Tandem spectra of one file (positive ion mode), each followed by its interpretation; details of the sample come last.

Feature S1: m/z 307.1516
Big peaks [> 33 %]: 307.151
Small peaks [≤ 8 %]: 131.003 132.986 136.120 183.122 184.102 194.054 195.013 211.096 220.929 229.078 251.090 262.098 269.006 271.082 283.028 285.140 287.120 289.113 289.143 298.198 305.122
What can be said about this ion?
Tentative composition C15H24NaO5+. This scan alone may not settle the call. It comes off at 3.0 min.

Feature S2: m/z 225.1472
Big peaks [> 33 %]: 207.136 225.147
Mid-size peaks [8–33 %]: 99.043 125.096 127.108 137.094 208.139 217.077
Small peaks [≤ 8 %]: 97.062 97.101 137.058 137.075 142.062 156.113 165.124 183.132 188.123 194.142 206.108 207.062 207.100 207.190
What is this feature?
Tentative composition C13H21O3+. It comes off at 3.0 min.
Fragment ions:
- 225.147 = C13H21O3+ precursor
- 207.136 = C13H19O2+ (H2O lost)
- 125.096 = C8H13O+
- 97.101 = C7H13+

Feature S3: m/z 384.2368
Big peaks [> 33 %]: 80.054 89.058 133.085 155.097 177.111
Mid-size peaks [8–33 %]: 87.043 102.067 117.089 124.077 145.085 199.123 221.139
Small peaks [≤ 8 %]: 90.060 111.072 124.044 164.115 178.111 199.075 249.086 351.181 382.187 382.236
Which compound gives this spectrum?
Tentative composition C20H34NO6+. This scan alone may not settle the call. It comes off at 3.0 min.
Fragment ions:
- 221.139 = C13H19NO2+•
- 199.075 = C13H11O2+
- 177.111 = C8H17O4+
- 145.085 = C7H13O3+
- 133.085 = C6H13O3+

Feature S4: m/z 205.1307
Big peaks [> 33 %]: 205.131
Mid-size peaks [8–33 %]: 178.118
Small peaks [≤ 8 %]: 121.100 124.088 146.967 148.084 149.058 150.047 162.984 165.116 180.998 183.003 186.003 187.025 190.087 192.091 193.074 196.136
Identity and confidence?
Composition C10H18N2NaO+; not identified further. This scan alone may not settle the call. It comes off at 3.1 min.

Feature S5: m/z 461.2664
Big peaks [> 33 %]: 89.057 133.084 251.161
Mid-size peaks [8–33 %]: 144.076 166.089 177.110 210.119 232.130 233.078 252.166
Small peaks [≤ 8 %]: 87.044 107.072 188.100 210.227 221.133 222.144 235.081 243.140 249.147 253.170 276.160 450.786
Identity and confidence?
Tentative composition C25H37N2O6+. This scan alone may not settle the call. It comes off at 3.2 min.

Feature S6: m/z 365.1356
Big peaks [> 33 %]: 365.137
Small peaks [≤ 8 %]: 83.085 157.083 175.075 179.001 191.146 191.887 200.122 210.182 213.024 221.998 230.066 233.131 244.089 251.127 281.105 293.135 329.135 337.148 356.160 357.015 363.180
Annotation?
Tentative composition C20H22NaO5+. This scan alone may not settle the call. It comes off at 3.2 min.

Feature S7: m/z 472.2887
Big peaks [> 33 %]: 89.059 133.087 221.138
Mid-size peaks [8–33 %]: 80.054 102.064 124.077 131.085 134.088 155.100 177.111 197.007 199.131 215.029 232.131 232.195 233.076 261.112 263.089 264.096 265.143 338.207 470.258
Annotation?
Tentative composition C24H42NO8+. It comes off at 3.3 min.

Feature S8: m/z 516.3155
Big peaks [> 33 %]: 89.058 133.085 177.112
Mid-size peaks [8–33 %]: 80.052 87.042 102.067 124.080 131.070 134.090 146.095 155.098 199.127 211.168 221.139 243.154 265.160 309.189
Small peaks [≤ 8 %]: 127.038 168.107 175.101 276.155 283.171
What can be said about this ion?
Tentative composition C26H46NO9+. This scan alone may not settle the call. It comes off at 3.3 min.
Fragment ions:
- 309.189 = C14H29O7+
- 221.139 = C10H21O5+
- 211.168 = C13H23O2+
- 177.112 = C8H17O4+
- 146.095 = C10H12N+
- 133.085 = C6H13O3+
- 131.070 = C6H11O3+
- 127.038 = C6H7O3+

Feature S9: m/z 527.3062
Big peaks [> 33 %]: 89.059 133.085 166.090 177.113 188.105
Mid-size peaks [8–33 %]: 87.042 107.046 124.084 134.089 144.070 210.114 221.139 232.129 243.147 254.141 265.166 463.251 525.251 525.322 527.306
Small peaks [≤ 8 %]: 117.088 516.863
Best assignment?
Tentative composition C24H47O12+. This scan alone may not settle the call. It comes off at 3.3 min.
Fragment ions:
- 527.306 = C24H47O12+ precursor
- 463.251 = C22H39O10+ (C2H8O2 lost)
- 133.085 = C6H13O3+
- 89.059 = C4H9O2+

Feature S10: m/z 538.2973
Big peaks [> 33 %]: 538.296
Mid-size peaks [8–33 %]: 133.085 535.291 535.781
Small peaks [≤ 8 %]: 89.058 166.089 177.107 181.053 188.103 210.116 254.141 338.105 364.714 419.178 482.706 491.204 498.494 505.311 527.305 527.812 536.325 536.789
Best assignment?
Tentative composition C26H45NNaO9+. Another ion of the same compound would help confirm this. It comes off at 3.3 min.

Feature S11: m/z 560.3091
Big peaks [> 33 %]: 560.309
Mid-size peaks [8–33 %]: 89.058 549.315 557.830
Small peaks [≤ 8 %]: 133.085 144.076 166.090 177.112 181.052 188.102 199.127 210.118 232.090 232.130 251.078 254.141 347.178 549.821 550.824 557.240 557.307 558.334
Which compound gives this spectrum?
By mass alone: 144.076 C5H10N3O2+, 89.058 C4H9O2+. Possible markers: 89.058 (polyethylene glycol unit). It comes off at 3.4 min.

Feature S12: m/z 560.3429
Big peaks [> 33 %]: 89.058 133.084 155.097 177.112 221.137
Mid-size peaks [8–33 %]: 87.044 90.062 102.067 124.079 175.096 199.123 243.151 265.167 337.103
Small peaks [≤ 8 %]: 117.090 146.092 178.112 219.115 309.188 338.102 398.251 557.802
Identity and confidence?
Tentative composition C28H50NO10+. This scan alone may not settle the call. It comes off at 3.4 min.

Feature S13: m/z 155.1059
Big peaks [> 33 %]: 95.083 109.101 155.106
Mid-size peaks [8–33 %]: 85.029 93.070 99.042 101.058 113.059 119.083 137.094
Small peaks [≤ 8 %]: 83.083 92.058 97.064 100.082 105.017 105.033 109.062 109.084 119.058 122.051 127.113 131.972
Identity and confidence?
Composition C9H15O2+; not identified further. This scan alone may not settle the call. It comes off at 3.4 min.

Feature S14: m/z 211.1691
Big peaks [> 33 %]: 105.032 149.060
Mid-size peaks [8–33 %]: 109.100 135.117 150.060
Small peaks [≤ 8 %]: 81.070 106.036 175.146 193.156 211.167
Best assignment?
Composition C13H23O2+; not identified further. This scan alone may not settle the call. Some main peaks are unassigned, so the spectrum may be mixed. It comes off at 3.5 min.

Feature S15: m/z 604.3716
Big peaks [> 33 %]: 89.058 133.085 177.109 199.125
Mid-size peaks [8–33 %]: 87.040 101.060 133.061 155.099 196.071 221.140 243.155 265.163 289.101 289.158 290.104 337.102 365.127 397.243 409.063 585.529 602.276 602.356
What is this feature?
Tentative composition C30H54NO11+. This scan alone may not settle the call. Some main peaks are unassigned, so the spectrum may be mixed. It comes off at 3.5 min.

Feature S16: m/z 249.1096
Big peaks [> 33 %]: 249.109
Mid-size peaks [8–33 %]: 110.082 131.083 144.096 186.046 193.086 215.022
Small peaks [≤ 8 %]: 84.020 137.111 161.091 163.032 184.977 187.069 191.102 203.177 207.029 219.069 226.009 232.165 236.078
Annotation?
Tentative composition C12H18NaO4+. This scan alone may not settle the call. It comes off at 3.5 min.

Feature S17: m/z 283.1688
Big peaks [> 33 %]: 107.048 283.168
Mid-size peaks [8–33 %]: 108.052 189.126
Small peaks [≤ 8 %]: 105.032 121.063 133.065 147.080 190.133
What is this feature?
Composition C19H23O2+; not identified further. This scan alone may not settle the call. It comes off at 3.6 min.

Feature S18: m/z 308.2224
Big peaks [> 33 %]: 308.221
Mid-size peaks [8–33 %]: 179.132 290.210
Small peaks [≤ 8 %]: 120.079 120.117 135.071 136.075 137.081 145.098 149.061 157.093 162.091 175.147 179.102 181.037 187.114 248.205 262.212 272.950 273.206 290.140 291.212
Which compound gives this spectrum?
Likely O=C(O)CC1(CN2CC3(CCCCC3)CC2=O)CCCCC1 (C18H29NO3, [M+H]+). It comes off at 3.6 min.

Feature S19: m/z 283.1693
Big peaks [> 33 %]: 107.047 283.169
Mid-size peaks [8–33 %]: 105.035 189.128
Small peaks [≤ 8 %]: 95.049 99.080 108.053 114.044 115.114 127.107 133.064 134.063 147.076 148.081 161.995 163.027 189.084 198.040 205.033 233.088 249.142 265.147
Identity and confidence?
Tentative composition C19H23O2+. Some main peaks are unassigned, so the spectrum may be mixed. It comes off at 3.6 min.

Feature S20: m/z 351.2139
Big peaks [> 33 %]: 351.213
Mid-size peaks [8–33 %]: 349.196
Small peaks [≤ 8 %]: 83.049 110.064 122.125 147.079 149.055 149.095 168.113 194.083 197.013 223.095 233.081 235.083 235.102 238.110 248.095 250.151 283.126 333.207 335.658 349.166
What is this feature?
Tentative composition C20H31O5+. This scan alone may not settle the call. It comes off at 3.6 min.

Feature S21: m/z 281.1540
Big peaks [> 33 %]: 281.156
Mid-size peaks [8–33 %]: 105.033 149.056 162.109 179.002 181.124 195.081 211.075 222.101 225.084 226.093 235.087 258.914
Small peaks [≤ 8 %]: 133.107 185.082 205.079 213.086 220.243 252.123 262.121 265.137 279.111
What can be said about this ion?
No confident match or formula. It comes off at 3.6 min.

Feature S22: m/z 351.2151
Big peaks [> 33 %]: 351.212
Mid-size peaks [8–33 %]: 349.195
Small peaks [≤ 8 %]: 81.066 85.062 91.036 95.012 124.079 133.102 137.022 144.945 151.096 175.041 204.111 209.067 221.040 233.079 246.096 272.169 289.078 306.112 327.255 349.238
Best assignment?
By mass alone: 95.012 C5H3O2+. It comes off at 3.7 min.

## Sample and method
Organism: Homo sapiens
MS platform: maXis
Study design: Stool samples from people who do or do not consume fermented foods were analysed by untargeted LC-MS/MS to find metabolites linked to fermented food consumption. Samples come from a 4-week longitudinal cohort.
Material: feces
Data set: Danone fermentation study
